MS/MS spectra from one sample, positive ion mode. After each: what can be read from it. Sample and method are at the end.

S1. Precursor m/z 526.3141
184.074/100[C5H15NO4P+]  86.096/14[C5H12N+]  125.000/13[C2H6O4P+]  185.077/6  239.092/2  166.063/2  98.984/2  104.107/2
Call: A weak lead: PC 16:0;O, C24H48NO9P, [M+H]+. RT = 13.3 min

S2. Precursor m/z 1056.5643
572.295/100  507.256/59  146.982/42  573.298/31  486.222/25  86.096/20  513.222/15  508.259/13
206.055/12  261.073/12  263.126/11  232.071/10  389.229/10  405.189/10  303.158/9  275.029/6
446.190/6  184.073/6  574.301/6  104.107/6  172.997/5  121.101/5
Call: Low-mass fragments fit 104.107 C5H14NO+, 86.096 C5H12N+. RT = 13.5 min

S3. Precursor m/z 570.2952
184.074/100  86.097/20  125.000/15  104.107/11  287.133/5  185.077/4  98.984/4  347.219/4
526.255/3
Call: Low-mass fragments fit 104.107 C5H14NO+, 86.097 C5H12N+. RT = 13.6 min

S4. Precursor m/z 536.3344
184.074/100[C5H15NO4P+]  125.000/14[C2H6O4P+]  86.096/14[C5H12N+]  185.076/5  104.107/4[C5H14NO+]  518.325/3
Call: A weak lead: LPC 18:2;O, C26H50NO8P, [M+H]+. RT = 13.7 min

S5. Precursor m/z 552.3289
184.073/100[C5H15NO4P+]  86.097/13[C5H12N+]  125.000/12[C2H6O4P+]  235.207/8[C16H27O+]  217.195/7[C16H25+]  185.077/4  104.107/4  81.070/3
98.984/3  109.101/2  464.240/2  309.243/2
Call: A weak lead: PC 18:1;O, C26H50NO9P, [M+H]+. RT = 14.1 min

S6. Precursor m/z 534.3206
184.074/100[C5H15NO4P+]  86.096/16[C5H12N+]  125.000/13[C2H6O4P+]  104.107/8[C5H14NO+]  185.077/4  98.985/4  534.320/4[C26H49NO8P+ (precursor)]
Call: Likely the lipid PC 18:2 (C26H48NO8P, [M+H]+). RT = 14.1 min

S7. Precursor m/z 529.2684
285.243/100[C17H33O3+]  211.206/70[C14H27O+]  286.246/19  95.085/13[C7H11+]  229.215/10  212.209/10  71.086/7[C5H11+]  303.252/5[C17H35O4+]
85.101/5[C6H13+]  123.117/5[C9H15+]  81.070/5[C6H9+]  109.101/4[C8H13+]  69.069/4  67.054/3  191.001/3  111.116/3
97.101/3  137.133/3  193.195/3  83.086/2  109.029/2
Call: A weak lead: SQMG 14:0, C23H44O11S, [M+H]+. RT = 14.3 min

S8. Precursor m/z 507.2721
335.259/100[C21H35O3+ (loss of C3H9O6P)]  336.262/22  81.070/11[C6H9+]  67.054/8[C5H7+]  79.055/8[C6H7+]  184.073/6  95.086/6[C7H11+]  93.070/6[C7H9+]
98.984/4[H4O4P+]  109.101/4  91.054/3  261.222/3  107.086/3  337.265/3  119.085/2
Call: A weak lead: LPG 18:3, C24H43O9P, [M+H]+. RT = 15.4 min

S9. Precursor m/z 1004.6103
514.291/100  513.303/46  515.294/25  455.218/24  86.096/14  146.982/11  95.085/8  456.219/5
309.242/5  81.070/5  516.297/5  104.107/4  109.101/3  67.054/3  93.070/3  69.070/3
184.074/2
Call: Low-mass fragments fit 95.085 C7H11+, 86.096 C5H12N+, 81.070 C6H9+. RT = 15.5 min

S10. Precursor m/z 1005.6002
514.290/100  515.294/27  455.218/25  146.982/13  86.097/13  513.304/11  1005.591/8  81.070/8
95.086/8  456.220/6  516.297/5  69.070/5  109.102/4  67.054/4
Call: Low-mass fragments fit 95.086 C7H11+, 86.097 C5H12N+, 81.070 C6H9+. RT = 15.5 min

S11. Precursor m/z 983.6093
184.074/100[C5H15NO4P+]  492.308/33[C24H47NO7P+]  86.097/16[C5H12N+]  125.000/15[C2H6O4P+]  493.312/9  983.610/7[C48H93N2O14P2+ (precursor)]  185.076/6  104.107/6[C5H14NO+]
514.291/5
Call: Likely the lipid LPC 16:2 (C24H46NO7P, [2M+H]+). This ion alone may not settle the call. RT = 15.5 min

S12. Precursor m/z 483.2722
311.259/100[C19H35O3+ (loss of C3H9O6P)]  312.262/19  98.984/12[H4O4P+]  155.011/8[C3H8O5P+]  81.070/5[C6H9+]  237.222/4[C16H29O+]  69.070/4  247.058/3
173.021/3  67.054/3  313.264/3  83.086/2
Call: A weak lead: LPG 16:1, C22H43O9P, [M+H]+. RT = 16.2 min

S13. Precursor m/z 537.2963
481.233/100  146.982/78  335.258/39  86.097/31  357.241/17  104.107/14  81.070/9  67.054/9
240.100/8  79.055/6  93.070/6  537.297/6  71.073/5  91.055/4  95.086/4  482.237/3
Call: Precursor loses C4H8 to 481.233. Low-mass fragments fit 104.107 C5H14NO+, 93.070 C7H9+, 86.097 C5H12N+, 81.070 C6H9+, 79.055 C6H7+, 67.054 C5H7+. Possible markers: 86.097 (leucine or isoleucine immonium). RT = 16.5 min

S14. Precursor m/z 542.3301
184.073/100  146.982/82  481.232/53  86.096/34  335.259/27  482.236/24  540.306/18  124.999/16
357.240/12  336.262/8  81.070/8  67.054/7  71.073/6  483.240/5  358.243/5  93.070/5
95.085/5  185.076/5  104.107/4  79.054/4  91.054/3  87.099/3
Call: Low-mass fragments fit 86.096 C5H12N+, 81.070 C6H9+, 67.054 C5H7+. RT = 16.5 min

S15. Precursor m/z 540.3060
481.233/100[C23H39NaO7P+ (loss of C3H9N)]  104.107/97[C5H14NO+]  540.306/24[C26H48NNaO7P+ (precursor)]  482.236/22  86.097/18[C5H12N+]  146.982/10[C2H5NaO4P+]  184.074/7  105.111/6
335.257/4[C21H35O3+]  71.073/4  483.239/3  60.081/3  357.241/2  95.086/2
Call: Ion C26H48NNaO7P+, likely [M+Na]+ of C26H48NO7P; structure open. Class: Glycerophospholipids. RT = 16.8 min

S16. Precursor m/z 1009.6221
516.305/100  517.308/26  1009.620/20[C48H96N2NaO14P2+ (precursor)]  457.232/18  146.982/18[C2H5NaO4P+]  86.096/15[C5H12N+]  311.258/5  184.074/5
69.070/5[C5H9+]  518.313/4  83.085/4[C6H11+]  458.235/4  95.085/3  81.070/3  121.101/3  104.107/3
97.101/2
Call: Ion formula probably C48H96N2NaO14P2+. RT = 17.0 min

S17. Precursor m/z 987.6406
184.073/100[C5H15NO4P+]  494.323/32  86.096/15[C5H12N+]  125.000/11[C2H6O4P+]  495.327/10  987.638/7[C48H97N2O14P2+ (precursor)]  185.077/6  104.107/3
Call: Ion formula probably C48H97N2O14P2+. Class: Glycerophospholipids. RT = 17.0 min

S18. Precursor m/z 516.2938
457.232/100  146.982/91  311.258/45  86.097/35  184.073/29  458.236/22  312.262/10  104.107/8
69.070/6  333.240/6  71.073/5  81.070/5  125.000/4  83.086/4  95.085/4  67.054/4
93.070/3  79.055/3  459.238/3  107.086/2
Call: Low-mass fragments fit 104.107 C5H14NO+, 86.097 C5H12N+, 69.070 C5H9+. RT = 17.0 min

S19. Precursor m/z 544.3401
184.073/100[C5H15NO4P+]  125.000/16[C2H6O4P+]  86.096/14[C5H12N+]  185.076/4
Call: A weak lead: LPC 20:4, C28H50NO7P, [M+H]+. RT = 17.3 min

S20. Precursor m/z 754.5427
184.074/100[C5H15NO4P+]  125.000/14[C2H6O4P+]  86.096/12[C5H12N+]  754.538/7[C42H77NO8P+ (precursor)]  185.078/5  98.984/2
Call: A weak lead: PC 34:4, C42H76NO8P, [M+H]+. RT = 17.7 min

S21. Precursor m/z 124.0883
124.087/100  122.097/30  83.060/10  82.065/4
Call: Ion formula probably C6H10N3+. RT = 18.3 min

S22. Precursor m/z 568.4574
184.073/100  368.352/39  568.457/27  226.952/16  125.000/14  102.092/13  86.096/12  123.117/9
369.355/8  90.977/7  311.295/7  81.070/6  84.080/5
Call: Low-mass fragments fit 123.117 C9H15+, 102.092 C5H12NO+, 86.096 C5H12N+, 81.070 C6H9+. RT = 18.8 min

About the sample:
Organism or sample type: Pseudo-nitzschia multistriata
Acquired on: Bruker Daltonics maXis series
Study design: The marine diatom Pseudo-nitzschia multistriata was studied during sexual reproduction. Vegetative monocultures of two opposite mating types were compared with mixed cultures (cross) at three harvest times. Cell extracts were profiled by untargeted LC-MS/MS.
Material: cell pellet endo-metabolites
Medium: artificial sea water
Title: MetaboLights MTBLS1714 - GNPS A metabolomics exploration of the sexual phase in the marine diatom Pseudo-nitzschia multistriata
Keywords: GNPS Metabolomics MetaboLights
